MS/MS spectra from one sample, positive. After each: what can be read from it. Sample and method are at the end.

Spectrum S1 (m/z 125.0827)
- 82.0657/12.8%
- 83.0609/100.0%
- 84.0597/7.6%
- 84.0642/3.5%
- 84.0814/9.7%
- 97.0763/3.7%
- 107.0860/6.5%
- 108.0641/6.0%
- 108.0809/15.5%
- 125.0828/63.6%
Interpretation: Small ions: 108.0809 C7H10N+, 84.0814 C5H10N+, 83.0609 C4H7N2+, 82.0657 C5H8N+. Retention 9.7 min.

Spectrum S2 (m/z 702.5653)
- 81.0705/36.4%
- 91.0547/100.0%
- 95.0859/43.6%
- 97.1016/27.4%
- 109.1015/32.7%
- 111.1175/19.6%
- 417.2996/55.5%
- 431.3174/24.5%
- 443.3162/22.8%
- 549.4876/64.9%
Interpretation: Ion C43H76NO6+, likely [M+NH4]+ of C43H72O6; structure open. Retention 10.1 min.
Fragment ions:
- 81.0705 C6H9+
- 91.0547 C7H7+
- 95.0859 C7H11+
- 97.1016 C7H13+
- 109.1015 C8H13+
- 111.1175 C8H15+
- 417.2996 C26H41O4+
- 431.3174 C27H43O4+
- 443.3162 C28H43O4+
- 549.4876 C35H65O4+

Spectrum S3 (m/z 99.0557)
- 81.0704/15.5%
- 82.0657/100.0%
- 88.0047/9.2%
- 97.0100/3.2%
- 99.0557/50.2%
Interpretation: Ion formula C4H7N2O+; adduct and structure open. May be an in-source fragment. Some main peaks are unassigned, so the spectrum may be mixed. Retention 9.7 min.

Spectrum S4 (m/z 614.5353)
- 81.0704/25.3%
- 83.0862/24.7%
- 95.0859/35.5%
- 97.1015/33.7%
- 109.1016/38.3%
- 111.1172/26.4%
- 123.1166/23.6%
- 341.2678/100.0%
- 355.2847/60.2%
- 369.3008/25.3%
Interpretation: Ion formula C36H72NO6+; adduct and structure open. Retention 10.0 min.
Fragment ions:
- 81.0704 C6H9+
- 83.0862 C6H11+
- 95.0859 C7H11+
- 97.1015 C7H13+
- 109.1016 C8H13+
- 111.1172 C8H15+
- 123.1166 C9H15+
- 355.2847 C21H39O4+
- 369.3008 C22H41O4+

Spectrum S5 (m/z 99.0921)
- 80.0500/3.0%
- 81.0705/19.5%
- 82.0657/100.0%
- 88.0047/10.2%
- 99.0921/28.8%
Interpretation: Best ion formula, uncertain: C5H11N2+. Retention 10.2 min.
Fragment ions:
- 82.0657 C5H8N+ loss of NH3
- 99.0921 C5H11N2+ (precursor)

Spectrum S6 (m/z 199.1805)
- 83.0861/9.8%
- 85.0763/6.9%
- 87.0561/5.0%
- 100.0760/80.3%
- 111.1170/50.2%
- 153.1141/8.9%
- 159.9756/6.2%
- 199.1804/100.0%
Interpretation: Candidate ion formulas, none certain: C11H23N2O+ (74% of fragment height). The first would be C11H22N2O as [M+H]+. Assuming C11H23N2O+: fragment formulas: 111.1170 C8H15+, 100.0760 C5H10NO+, 87.0561 C3H7N2O+, 85.0763 C4H9N2+, 83.0861 C6H11+. Retention 10.0 min.

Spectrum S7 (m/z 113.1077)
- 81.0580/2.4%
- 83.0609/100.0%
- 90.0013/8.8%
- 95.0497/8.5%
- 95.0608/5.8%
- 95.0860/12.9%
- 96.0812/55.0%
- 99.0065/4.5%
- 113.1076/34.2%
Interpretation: Ion C6H13N2+, likely [M+H]+ of C6H12N2; structure open. Retention 10.6 min.
Fragment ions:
- 83.0609 C4H7N2+ loss of C2H6
- 96.0812 C6H10N+ loss of NH3
- 113.1076 C6H13N2+ (precursor)

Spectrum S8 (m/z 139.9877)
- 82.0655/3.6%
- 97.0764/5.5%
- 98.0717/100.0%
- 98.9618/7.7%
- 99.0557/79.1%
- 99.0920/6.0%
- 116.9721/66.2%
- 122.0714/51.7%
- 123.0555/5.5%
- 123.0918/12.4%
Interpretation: No confident match or formula. Retention 9.8 min.

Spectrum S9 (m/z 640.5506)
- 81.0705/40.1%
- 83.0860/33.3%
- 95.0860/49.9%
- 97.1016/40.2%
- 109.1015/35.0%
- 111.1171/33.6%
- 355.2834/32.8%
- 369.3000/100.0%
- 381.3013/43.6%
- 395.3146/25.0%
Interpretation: Best ion formula, uncertain: C38H74NO6+. Retention 10.1 min.
Fragment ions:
- 81.0705 C6H9+
- 83.0860 C6H11+
- 95.0860 C7H11+
- 97.1016 C7H13+
- 109.1015 C8H13+
- 111.1171 C8H15+
- 369.3000 C22H41O4+
- 381.3013 C23H41O4+

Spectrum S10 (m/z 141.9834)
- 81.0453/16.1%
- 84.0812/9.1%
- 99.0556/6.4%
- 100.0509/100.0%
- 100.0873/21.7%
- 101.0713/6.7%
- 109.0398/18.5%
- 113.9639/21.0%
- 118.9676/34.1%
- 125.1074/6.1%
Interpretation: No annotation. Retention 9.9 min.

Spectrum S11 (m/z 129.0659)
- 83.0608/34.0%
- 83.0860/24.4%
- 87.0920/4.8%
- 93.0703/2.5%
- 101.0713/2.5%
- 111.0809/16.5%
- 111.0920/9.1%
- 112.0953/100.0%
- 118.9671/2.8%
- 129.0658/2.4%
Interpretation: Best ion formula, uncertain: C5H9N2O2+. Some main peaks are unassigned, so the spectrum may be mixed. Retention 9.6 min.

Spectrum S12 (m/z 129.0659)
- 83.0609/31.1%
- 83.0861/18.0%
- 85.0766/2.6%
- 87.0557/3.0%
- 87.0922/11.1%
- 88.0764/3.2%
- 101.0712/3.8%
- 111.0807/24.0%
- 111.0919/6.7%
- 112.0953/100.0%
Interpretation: Best ion formula, uncertain: C5H9N2O2+. Some main peaks are unassigned, so the spectrum may be mixed. Retention 10.0 min.

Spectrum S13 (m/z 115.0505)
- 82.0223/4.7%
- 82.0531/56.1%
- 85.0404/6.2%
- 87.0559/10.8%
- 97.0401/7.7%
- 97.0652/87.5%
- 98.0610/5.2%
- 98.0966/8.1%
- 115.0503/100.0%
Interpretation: Ion C4H7N2O2+, likely [M+H]+ of C4H6N2O2; structure open. Retention 10.2 min.

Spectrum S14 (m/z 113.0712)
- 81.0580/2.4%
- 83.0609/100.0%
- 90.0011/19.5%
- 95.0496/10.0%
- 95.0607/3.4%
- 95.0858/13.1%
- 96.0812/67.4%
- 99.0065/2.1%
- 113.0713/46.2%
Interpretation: Ion C5H9N2O+, likely [M+H]+ of C5H8N2O; structure open. Retention 10.2 min.

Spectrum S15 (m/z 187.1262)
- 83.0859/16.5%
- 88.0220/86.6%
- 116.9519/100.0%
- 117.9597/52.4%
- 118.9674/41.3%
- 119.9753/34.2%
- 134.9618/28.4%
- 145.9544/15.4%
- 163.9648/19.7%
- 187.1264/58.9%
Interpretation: Best ion formula, uncertain: C9H19N2S+. Some main peaks are unassigned, so the spectrum may be mixed. Retention 9.6 min.

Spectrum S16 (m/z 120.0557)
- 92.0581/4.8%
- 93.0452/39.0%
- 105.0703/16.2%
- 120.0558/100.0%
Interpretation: Ion C6H6N3+, likely [M+H]+ of C6H5N3; structure open. Retention 10.0 min.
Fragment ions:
- 93.0452 C5H5N2+ loss of HCN
- 120.0558 C6H6N3+ (precursor)
Ranked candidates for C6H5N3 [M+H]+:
- 0.05 1H-imidazo[4,5-b]pyridine, c1cnc2nc[nH]c2c1
- 0.04 7H-pyrrolo[2,3-d]pyrimidine, c1ncc2cc[nH]c2n1
- 0.03 Pyrazolopyrimidine, c1cnc2ccnn2c1
- 0.88 something else

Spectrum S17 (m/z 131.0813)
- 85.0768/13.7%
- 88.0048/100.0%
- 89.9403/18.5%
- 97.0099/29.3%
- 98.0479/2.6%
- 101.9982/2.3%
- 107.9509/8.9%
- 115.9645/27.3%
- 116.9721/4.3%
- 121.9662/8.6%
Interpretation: Best ion formula, uncertain: C5H11N2O2+. Some main peaks are unassigned, so the spectrum may be mixed. Retention 10.3 min.

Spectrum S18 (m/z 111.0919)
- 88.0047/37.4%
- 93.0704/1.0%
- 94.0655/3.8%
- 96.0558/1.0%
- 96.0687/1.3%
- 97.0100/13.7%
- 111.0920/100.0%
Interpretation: Best ion formula, uncertain: C6H11N2+. A better scan would help confirm this. Retention 9.9 min.

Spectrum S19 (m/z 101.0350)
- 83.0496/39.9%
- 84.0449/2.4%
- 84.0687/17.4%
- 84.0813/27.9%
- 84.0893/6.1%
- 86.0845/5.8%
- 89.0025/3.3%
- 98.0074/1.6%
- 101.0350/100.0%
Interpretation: Best ion formula, uncertain: C3H5N2O2+. This spectrum alone may not be enough to confirm it. Retention 9.9 min.

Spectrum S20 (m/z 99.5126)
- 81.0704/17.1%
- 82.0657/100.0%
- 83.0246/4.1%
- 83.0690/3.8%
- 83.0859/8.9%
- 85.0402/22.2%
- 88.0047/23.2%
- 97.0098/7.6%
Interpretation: No annotation. Retention 10.0 min.

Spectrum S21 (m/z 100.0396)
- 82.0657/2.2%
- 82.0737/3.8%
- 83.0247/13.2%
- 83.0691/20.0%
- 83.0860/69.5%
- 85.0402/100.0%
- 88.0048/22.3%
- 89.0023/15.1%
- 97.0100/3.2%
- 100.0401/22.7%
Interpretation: Not annotated. Retention 10.3 min.

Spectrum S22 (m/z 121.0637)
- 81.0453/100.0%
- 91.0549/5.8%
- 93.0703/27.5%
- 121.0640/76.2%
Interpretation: Small ions: 93.0703 C7H9+, 91.0549 C7H7+, 81.0453 C4H5N2+. Retention 10.2 min.

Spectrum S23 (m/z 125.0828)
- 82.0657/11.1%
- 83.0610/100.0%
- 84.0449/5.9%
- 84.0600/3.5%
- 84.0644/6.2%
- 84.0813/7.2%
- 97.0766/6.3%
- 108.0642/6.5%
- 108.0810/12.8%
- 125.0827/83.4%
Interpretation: Small ions: 108.0810 C7H10N+, 97.0766 C5H9N2+, 84.0813 C5H10N+, 84.0449 C4H6NO+, 83.0610 C4H7N2+, 82.0657 C5H8N+. Retention 10.6 min.

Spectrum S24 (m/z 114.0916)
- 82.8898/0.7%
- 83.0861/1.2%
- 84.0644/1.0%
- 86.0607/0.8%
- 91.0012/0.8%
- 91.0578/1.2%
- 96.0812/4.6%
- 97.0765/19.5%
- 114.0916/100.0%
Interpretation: Best ion formula, uncertain: C6H12NO+. Retention 9.8 min.

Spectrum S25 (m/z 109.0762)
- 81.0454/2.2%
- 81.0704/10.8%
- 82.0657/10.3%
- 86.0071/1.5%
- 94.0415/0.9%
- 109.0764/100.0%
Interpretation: Ion C6H9N2+, likely [M+H]+ of C6H8N2; structure open. Retention 10.1 min.
Fragment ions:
- 81.0454 C4H5N2+ loss of C2H4
- 82.0657 C5H8N+ loss of HCN
- 109.0764 C6H9N2+ (precursor)
Ranked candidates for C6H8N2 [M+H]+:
- 0.19 Adiponitrile, N#CCCCCC#N
- 0.81 something else

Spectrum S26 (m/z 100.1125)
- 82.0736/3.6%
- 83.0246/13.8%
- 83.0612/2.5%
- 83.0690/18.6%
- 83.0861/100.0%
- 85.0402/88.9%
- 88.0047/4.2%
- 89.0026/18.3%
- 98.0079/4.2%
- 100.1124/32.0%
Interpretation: Best ion formula, uncertain: C6H14N+. Retention 10.2 min.

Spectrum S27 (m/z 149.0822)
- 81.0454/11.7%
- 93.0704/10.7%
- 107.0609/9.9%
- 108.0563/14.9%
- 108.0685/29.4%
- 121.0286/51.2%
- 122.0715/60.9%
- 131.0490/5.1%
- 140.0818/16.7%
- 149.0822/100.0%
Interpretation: Ion C7H9N4+, likely [M+H]+ of C7H8N4; structure open. Retention 10.4 min.
Fragment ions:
- 81.0454 C4H5N2+ loss of C3H4N2
- 107.0609 C6H7N2+ loss of CH2N2
- 108.0563 C5H6N3+ loss of C2H3N
- 108.0685 C6H8N2+•
- 122.0715 C6H8N3+ loss of HCN
- 149.0822 C7H9N4+ (precursor)

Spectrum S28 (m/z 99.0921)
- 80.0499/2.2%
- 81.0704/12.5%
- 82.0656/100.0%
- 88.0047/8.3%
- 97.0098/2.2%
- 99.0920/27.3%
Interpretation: Best ion formula, uncertain: C5H11N2+. Retention 9.6 min.
Fragment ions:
- 82.0656 C5H8N+ loss of NH3
- 99.0920 C5H11N2+ (precursor)

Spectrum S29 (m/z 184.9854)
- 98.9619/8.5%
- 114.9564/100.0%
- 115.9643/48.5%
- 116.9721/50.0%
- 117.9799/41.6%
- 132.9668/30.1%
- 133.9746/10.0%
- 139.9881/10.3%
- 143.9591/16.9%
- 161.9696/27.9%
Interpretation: Reads as inorganic or metal-containing ion. Retention 10.4 min.

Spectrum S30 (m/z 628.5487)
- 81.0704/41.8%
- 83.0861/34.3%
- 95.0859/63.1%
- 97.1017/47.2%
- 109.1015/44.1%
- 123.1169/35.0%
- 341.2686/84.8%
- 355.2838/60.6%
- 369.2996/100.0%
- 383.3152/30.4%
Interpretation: Best ion formula, uncertain: C37H74NO6+. Retention 10.4 min.
Fragment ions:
- 81.0704 C6H9+
- 83.0861 C6H11+
- 95.0859 C7H11+
- 97.1017 C7H13+
- 109.1015 C8H13+
- 123.1169 C9H15+
- 341.2686 C20H37O4+
- 355.2838 C21H39O4+
- 369.2996 C22H41O4+
- 383.3152 C23H43O4+

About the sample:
Source: Streptomyces albus
Instrument: Q Exactive
Preparation in this study: Grown on ISP2 agar 6 days; extracted with butanol or methanol; Q Exactive LC-MS/MS.
This injection: time: 6 days; strain: J1074; medium: ISP2 agar
Study: Streptomyces albus J1074
MassIVE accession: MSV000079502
